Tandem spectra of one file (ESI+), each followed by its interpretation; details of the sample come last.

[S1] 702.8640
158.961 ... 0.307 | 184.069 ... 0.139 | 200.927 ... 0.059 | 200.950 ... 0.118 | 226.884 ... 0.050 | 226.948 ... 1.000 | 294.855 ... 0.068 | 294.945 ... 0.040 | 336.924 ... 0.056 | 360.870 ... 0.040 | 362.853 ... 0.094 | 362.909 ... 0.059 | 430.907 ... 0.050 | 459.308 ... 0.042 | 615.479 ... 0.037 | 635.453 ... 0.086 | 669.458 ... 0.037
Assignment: Likely salt cluster ion: C10O10F15Na6+. Estimated probability 0.62. It comes off at 8.9 min.

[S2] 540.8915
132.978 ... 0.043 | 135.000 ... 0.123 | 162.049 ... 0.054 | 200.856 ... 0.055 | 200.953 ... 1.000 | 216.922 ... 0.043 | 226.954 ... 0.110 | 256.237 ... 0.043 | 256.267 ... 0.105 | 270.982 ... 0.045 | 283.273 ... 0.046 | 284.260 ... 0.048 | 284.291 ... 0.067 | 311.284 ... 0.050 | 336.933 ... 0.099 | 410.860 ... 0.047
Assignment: Reads as inorganic or metal-containing ion. Estimated probability 0.80. It comes off at 9.0 min.

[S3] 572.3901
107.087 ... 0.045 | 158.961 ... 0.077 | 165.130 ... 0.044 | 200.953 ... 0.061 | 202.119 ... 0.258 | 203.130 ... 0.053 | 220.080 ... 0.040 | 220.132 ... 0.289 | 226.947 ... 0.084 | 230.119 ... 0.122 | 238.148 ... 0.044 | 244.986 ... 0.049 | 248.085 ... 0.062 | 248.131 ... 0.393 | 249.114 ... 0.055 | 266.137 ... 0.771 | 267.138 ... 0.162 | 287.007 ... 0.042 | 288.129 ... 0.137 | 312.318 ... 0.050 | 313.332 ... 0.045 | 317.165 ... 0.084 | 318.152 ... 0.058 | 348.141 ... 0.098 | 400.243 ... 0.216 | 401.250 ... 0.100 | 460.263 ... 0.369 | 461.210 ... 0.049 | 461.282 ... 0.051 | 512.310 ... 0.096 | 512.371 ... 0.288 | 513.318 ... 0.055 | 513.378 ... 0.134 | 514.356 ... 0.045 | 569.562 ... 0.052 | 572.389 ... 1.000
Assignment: Assigned ions: 460.263 C24H39NNaO6+, 400.243 C22H35NNaO4+, 230.119 C14H16NO2+, 202.119 C11H17NNaO+. Ion formula probably C32H55NNaO6+. Estimated probability 0.51. It comes off at 8.3 min.

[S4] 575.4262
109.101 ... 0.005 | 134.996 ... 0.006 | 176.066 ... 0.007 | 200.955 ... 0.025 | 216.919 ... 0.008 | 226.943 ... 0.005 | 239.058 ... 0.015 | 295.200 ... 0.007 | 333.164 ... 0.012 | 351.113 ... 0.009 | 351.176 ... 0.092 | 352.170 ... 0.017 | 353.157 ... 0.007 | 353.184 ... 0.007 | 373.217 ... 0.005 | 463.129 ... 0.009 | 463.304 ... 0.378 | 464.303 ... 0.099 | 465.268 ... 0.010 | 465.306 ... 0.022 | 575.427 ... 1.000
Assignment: Ion formula probably C33H60NaO6+. A better scan would help confirm this. Estimated probability 0.69. It comes off at 9.3 min.
Ranked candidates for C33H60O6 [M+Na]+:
- tris(2-ethylhexyl) cyclohexane-1,2,4-tricarboxylate, CCCCC(CC)COC(=O)C1CCC(C(=O)OCC(CC)CCCC)C(C(=O)OCC(CC)CCCC)C1 (9%)
- tris(2-ethylhexyl) cyclohexane-1,3,5-tricarboxylate, CCCCC(CC)COC(=O)C1CC(C(=O)OCC(CC)CCCC)CC(C(=O)OCC(CC)CCCC)C1 (4%)
- tris(6-methylheptyl) cyclohexane-1,2,4-tricarboxylate, CC(C)CCCCCOC(=O)C1CCC(C(=O)OCCCCCC(C)C)C(C(=O)OCCCCCC(C)C)C1 (4%)
- tris(6-methylheptyl) cyclohexane-1,3,5-tricarboxylate, CC(C)CCCCCOC(=O)C1CC(C(=O)OCCCCCC(C)C)CC(C(=O)OCCCCCC(C)C)C1 (3%)
- tris(2-ethylhexyl) cyclohexane-1,2,3-tricarboxylate, CCCCC(CC)COC(=O)C1CCCC(C(=O)OCC(CC)CCCC)C1C(=O)OCC(CC)CCCC (3%)
- other (77%)

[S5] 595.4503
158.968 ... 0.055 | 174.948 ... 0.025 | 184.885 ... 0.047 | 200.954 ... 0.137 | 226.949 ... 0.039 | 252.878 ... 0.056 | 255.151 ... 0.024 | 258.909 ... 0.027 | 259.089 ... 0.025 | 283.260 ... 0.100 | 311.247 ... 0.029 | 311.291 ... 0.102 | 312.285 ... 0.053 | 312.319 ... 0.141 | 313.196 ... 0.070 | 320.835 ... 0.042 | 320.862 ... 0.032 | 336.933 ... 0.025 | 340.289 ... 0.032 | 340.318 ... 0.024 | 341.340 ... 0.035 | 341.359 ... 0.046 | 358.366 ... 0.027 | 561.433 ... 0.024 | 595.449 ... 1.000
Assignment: Ion formula probably C37H64KO3+. Another ion of the same compound would help confirm this. It comes off at 8.7 min.

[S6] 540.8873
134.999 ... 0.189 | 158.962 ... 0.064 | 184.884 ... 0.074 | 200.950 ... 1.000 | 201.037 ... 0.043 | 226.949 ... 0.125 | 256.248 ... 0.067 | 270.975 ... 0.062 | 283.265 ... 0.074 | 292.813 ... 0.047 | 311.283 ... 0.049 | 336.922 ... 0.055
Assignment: Reads as inorganic or metal-containing ion. Estimated probability 0.80. It comes off at 9.2 min.

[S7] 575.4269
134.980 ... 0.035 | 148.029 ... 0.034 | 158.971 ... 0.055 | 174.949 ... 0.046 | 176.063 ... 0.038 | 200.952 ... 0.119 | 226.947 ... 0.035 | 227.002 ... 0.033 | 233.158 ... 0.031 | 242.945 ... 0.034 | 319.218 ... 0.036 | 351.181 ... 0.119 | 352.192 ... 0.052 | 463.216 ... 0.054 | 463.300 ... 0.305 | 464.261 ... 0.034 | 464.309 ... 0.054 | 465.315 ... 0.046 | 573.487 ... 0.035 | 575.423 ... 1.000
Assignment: Ion formula probably C33H60NaO6+. A better scan would help confirm this. It comes off at 9.3 min.

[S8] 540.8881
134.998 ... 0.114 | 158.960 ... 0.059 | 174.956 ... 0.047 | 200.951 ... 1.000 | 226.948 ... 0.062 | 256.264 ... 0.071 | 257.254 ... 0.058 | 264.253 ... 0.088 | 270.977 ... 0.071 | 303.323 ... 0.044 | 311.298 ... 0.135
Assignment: Reads as inorganic or metal-containing ion. Estimated probability 0.80. It comes off at 9.3 min.

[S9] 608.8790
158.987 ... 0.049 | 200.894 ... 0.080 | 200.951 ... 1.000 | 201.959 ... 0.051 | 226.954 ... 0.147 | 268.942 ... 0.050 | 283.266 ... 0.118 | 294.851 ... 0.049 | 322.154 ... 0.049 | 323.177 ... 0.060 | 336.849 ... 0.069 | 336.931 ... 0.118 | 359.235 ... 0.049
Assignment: Reads as inorganic or metal-containing ion. Estimated probability 0.80. It comes off at 8.4 min.

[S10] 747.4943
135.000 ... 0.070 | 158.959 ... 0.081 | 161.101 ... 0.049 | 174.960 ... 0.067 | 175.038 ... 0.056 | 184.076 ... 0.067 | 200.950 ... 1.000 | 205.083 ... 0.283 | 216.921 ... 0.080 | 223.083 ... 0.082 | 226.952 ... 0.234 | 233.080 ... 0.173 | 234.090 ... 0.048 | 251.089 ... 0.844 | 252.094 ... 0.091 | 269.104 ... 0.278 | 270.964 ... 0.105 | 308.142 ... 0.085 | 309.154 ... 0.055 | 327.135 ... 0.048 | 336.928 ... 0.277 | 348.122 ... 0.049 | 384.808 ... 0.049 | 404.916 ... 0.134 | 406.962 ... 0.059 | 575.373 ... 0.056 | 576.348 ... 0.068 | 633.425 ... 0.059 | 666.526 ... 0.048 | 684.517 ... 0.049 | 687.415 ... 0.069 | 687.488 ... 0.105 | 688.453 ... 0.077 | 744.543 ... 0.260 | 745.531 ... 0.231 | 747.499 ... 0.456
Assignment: Ion formula probably C43H71O10+. A better scan would help confirm this. Some main peaks are unassigned, so the spectrum may be mixed. It comes off at 9.2 min.

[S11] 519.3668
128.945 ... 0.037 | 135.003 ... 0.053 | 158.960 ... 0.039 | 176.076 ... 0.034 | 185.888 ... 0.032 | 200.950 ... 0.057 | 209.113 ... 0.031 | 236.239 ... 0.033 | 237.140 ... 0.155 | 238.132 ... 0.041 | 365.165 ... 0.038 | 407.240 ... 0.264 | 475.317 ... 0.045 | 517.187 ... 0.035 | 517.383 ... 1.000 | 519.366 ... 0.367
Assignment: Ion formula probably C29H52NaO6+. A better scan would help confirm this. Some main peaks are unassigned, so the spectrum may be mixed. It comes off at 8.7 min.

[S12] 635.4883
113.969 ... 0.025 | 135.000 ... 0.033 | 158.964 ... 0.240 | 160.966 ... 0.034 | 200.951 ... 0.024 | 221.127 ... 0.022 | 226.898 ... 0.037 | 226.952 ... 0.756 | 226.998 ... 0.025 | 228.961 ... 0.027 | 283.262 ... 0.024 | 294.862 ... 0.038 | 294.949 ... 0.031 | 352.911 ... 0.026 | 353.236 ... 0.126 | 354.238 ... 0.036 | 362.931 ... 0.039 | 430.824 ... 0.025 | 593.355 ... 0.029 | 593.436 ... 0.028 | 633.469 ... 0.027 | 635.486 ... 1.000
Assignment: Ion formula probably C36H68NaO7+. A better scan would help confirm this. It comes off at 9.3 min.

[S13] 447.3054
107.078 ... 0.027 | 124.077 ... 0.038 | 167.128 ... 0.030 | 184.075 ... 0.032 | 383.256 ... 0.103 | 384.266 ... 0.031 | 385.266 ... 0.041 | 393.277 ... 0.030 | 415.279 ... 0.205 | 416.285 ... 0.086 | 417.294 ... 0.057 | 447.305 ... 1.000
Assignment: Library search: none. Ranked ion formulas (unconfirmed): C22H43N2O7+ (80% of fragment height). Neutral losses: CH2O to 417.294, CH4O to 415.279. By mass alone: 124.077 C7H10NO+. It comes off at 7.7 min.

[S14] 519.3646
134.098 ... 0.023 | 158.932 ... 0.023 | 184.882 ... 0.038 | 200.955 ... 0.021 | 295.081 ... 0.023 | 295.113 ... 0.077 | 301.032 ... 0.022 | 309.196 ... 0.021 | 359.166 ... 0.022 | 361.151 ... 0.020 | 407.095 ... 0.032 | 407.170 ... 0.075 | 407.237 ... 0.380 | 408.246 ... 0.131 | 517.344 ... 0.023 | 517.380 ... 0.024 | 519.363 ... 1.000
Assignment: Fragments: 407.237 C21H36NaO6+, 295.113 C13H20NaO6+. Ion C29H52NaO6+, likely [M+Na]+ of C29H52O6; structure open. Estimated probability 0.78. It comes off at 8.6 min.

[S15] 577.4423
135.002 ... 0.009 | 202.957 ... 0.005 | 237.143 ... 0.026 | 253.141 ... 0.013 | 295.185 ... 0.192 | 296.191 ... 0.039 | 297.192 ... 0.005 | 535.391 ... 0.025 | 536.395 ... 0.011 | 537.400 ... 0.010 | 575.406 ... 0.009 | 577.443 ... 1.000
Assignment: Ion formula probably C35H61O6+. A better scan would help confirm this. It comes off at 9.1 min.

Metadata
Source given for the study: animalia
Mass spectrometer: maXis
Preparation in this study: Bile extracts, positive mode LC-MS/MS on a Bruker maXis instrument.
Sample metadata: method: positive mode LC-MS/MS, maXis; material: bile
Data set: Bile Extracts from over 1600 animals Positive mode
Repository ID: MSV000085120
